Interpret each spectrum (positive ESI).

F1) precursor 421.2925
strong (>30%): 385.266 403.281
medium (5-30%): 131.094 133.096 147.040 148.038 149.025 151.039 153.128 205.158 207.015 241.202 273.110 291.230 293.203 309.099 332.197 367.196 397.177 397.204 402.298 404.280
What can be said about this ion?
Ion formula probably C25H41O5+. A better scan would help confirm this. Much of the strong signal is not assigned to this ion. Eluted at 7.3 min.

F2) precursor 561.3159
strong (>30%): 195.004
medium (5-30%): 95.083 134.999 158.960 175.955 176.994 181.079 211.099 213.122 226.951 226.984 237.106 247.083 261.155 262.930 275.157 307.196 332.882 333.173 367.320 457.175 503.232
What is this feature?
Ion formula probably C26H51NaO9P+. A better scan would help confirm this. Eluted at 7.4 min.

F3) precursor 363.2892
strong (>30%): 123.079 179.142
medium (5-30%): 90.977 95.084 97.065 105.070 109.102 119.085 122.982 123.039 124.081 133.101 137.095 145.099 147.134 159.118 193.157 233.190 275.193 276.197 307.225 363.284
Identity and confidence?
Ion formula probably C23H39O3+. Eluted at 8.1 min.
Annotated peaks: m/z 307.225 C19H31O3+ (loss of C4H8); m/z 233.190 C16H25O+; m/z 193.157 C13H21O+; m/z 179.142 C12H19O+; m/z 159.118 C12H15+; m/z 137.095 C9H13O+; m/z 133.101 C10H13+; m/z 123.079 C8H11O+; m/z 119.085 C9H11+; m/z 109.102 C8H13+; m/z 105.070 C8H9+; m/z 97.065 C6H9O+; m/z 95.084 C7H11+

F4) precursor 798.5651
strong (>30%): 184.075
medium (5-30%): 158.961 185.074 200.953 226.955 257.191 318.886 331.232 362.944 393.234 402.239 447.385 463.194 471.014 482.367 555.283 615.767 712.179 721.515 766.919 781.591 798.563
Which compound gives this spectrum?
Ion C44H81NO9P+, likely [M+H]+ of C44H80NO9P; structure open. Class: Glycerophospholipids. Eluted at 8.5 min.
Annotated peaks: m/z 798.563 C44H81NO9P+ precursor; m/z 721.515 C42H74O7P+ (loss of C2H7NO2); m/z 447.385 C29H51O3+; m/z 257.191 C18H25O+

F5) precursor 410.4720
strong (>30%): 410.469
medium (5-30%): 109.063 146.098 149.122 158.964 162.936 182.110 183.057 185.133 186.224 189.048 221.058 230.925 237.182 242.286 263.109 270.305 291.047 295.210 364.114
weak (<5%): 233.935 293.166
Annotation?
Ion formula probably C28H60N+. Eluted at 8.7 min.

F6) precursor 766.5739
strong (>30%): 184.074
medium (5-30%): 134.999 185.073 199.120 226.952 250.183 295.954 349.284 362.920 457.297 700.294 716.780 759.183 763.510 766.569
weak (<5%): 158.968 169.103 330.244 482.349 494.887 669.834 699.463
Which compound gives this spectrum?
Ion formula probably C44H81NO7P+. Eluted at 9.0 min.
Annotated peaks: m/z 766.569 C44H81NO7P+ precursor; m/z 349.284 C19H42O3P+; m/z 330.244 C21H32NO2+; m/z 250.183 C15H24NO2+; m/z 158.968 CH4O7P+

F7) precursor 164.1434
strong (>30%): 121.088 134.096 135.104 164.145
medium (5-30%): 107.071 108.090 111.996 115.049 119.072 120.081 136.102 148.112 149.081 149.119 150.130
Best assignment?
Ion C11H18N+, likely [M+H]+ of C11H17N; structure open. Eluted at 9.1 min.
Annotated peaks: m/z 164.145 C11H18N+ precursor; m/z 148.112 C10H14N+ (loss of CH4); m/z 134.096 C9H12N+ (loss of C2H6); m/z 120.081 C8H10N+ (loss of C3H8)

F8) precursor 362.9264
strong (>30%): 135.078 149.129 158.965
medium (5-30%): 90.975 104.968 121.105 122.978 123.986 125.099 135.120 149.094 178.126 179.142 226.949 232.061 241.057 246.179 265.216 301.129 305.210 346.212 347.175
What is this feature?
Reads as inorganic or metal-containing ion. A better scan would help confirm this. Eluted at 9.4 min.

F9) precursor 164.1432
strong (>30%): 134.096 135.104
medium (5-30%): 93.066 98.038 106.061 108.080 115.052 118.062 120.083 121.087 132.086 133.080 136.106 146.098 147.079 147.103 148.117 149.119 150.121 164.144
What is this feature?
Ion C11H18N+, likely [M+H]+ of C11H17N; structure open. A better scan would help confirm this. Eluted at 9.6 min.
Annotated peaks: m/z 164.144 C11H18N+ precursor; m/z 134.096 C9H12N+ (loss of C2H6); m/z 108.080 C7H10N+ (loss of C4H8)

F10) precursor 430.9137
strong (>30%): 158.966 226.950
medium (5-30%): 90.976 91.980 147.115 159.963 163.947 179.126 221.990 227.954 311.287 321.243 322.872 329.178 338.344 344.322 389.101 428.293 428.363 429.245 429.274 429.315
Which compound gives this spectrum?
Reads as inorganic or metal-containing ion. A better scan would help confirm this. Eluted at 9.7 min.

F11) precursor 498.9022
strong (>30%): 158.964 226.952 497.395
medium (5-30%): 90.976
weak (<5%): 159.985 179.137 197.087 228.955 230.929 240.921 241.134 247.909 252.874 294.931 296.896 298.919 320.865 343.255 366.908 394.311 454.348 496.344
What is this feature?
Reads as inorganic or metal-containing ion. A better scan would help confirm this. Eluted at 9.9 min.

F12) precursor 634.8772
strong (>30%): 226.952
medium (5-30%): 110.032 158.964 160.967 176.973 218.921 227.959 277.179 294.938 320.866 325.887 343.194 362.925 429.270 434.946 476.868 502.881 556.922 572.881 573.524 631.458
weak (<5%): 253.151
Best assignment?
Reads as inorganic or metal-containing ion. A better scan would help confirm this. Eluted at 9.9 min.

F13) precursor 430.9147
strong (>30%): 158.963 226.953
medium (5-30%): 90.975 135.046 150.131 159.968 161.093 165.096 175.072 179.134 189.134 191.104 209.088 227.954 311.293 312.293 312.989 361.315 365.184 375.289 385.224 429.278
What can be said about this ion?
Reads as inorganic or metal-containing ion. A better scan would help confirm this. Eluted at 10.2 min.

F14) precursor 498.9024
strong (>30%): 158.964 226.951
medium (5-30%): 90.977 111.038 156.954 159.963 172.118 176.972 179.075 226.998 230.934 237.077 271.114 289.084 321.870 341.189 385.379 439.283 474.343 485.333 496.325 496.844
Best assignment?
Reads as inorganic or metal-containing ion. A better scan would help confirm this. Eluted at 10.3 min.

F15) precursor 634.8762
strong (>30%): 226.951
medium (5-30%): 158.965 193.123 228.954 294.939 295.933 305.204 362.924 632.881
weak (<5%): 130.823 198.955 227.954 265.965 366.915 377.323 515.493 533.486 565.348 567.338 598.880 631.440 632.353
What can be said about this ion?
Reads as inorganic or metal-containing ion. A better scan would help confirm this. Eluted at 10.4 min.

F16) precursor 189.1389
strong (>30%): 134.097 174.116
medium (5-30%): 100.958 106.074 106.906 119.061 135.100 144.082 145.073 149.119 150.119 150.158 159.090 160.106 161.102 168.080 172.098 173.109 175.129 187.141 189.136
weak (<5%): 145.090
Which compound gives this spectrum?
The ion is C12H17N2+. A better scan would help confirm this. Eluted at 10.5 min.
Annotated peaks: m/z 159.090 C10H11N2+ (loss of C2H6); m/z 144.082 C10H10N+ (loss of C2H7N); m/z 134.097 C9H12N+ (loss of C3H5N); m/z 119.061 C7H7N2+ (loss of C5H10)

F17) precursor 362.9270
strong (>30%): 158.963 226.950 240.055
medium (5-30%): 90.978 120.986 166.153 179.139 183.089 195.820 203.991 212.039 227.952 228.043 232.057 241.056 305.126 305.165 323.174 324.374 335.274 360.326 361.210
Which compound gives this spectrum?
Reads as inorganic or metal-containing ion. A better scan would help confirm this. Eluted at 10.5 min.

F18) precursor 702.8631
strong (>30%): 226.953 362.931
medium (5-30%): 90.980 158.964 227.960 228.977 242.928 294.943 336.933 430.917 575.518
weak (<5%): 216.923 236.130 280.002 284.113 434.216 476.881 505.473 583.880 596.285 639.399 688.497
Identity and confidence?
Reads as salt cluster ion (C7H14O21P2Na9+). A better scan would help confirm this. Eluted at 10.6 min.

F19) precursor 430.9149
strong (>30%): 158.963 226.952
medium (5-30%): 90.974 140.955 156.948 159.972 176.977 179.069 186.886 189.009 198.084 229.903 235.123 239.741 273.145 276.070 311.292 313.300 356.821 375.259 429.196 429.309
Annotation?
Reads as inorganic or metal-containing ion. A better scan would help confirm this. Eluted at 10.7 min.

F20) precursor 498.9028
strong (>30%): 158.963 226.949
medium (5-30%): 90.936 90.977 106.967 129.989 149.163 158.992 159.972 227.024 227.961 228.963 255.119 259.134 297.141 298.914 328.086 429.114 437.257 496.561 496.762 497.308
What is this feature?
Reads as inorganic or metal-containing ion. A better scan would help confirm this. Eluted at 10.8 min.

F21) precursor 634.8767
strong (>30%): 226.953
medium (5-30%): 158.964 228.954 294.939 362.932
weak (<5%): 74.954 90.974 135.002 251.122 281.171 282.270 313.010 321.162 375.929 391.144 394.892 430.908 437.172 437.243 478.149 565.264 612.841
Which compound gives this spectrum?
Reads as inorganic or metal-containing ion. Eluted at 11.0 min.

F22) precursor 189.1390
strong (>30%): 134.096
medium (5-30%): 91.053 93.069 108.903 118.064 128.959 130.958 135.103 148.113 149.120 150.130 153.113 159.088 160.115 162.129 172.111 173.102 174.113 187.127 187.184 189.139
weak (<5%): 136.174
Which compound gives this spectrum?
Ion C12H17N2+, likely [M+H]+ of C12H16N2; structure open. Eluted at 11.1 min.
Structure candidates for C12H16N2 [M+H]+, most likely first: Ipidacrine, Nc1c2c(nc3c1CCC3)CCCC2, p=19%; N,N-dimethyl-4-[(prop-2-ynylamino)methyl]aniline, C#CCNCc1ccc(N(C)C)cc1, p=5%; none of these, p=76%
Annotated peaks: m/z 189.139 C12H17N2+ precursor; m/z 172.111 C12H14N+ (loss of NH3); m/z 162.129 C11H16N+ (loss of HCN); m/z 148.113 C10H14N+ (loss of C2H3N); m/z 134.096 C9H12N+ (loss of C3H5N); m/z 118.064 C8H8N+ (loss of C4H9N); m/z 93.069 C7H9+ (loss of C5H8N2); m/z 91.053 C7H7+ (loss of C5H10N2)

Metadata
Sample origin: Acropora yongei
Mass spectrometer: maXis
Preparation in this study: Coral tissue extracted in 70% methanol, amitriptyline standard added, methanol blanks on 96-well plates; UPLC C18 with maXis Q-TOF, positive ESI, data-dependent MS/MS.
Extract: 70% methanol
Material: coral tissue extract
Method: C18 UPLC, positive ESI, maXis Q-TOF
Study: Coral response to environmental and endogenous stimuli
